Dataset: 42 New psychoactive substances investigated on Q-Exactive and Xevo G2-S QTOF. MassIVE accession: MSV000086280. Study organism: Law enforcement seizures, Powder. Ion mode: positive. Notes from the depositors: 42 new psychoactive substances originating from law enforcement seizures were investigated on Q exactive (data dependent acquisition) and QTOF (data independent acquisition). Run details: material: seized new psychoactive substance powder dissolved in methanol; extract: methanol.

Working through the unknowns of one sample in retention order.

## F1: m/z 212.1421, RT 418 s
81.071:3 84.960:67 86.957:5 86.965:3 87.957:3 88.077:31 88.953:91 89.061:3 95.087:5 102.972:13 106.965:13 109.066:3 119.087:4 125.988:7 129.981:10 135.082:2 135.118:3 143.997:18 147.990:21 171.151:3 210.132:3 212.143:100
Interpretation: Tentative composition C13H19NNa+. This ion alone may not settle the call. Some main peaks are unassigned, so the spectrum may be mixed.

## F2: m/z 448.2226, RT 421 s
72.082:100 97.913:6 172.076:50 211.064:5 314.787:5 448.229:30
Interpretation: Tentative composition C26H30N3O4+. (p = 0.66).
Peaks:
72.082 = C4H10N+
172.076 = C11H10NO+
448.229 = precursor

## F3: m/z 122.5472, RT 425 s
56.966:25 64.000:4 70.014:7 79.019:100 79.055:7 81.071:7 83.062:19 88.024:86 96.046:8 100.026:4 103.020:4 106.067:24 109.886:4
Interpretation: Not annotated.

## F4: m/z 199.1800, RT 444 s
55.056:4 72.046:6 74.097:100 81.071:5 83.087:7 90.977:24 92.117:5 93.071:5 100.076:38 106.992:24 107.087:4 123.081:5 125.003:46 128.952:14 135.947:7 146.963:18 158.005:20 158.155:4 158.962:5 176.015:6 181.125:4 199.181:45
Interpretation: Likely formula C11H22N2O ([M+H]+, ion C11H23N2O+).

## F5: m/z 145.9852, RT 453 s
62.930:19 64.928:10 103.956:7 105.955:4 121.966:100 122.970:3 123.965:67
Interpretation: Likely inorganic or metal-containing ion. (p = 0.80)

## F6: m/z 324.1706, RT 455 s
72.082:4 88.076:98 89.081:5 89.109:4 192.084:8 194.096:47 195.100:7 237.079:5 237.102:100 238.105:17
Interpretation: Likely formula C19H21N3O2 ([M+H]+, ion C19H22N3O2+). (p = 0.82).
Peaks:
88.076 = C4H10NO+
194.096 = C14H12N+
237.102 = C15H13N2O+ (loss of C4H9NO)

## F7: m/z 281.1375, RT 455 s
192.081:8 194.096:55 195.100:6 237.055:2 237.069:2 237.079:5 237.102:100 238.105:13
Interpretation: Ranked ion formulas (unconfirmed): C16H17N4O+ 0.09.

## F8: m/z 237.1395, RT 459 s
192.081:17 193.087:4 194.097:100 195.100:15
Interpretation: Ranked ion formulas (unconfirmed): C16H17N2+ 0.54. The first would be C16H16N2 as [M+H]+. Under C16H17N2+: peaks explained: 194.097 C14H12N+, 192.081 C14H10N+.
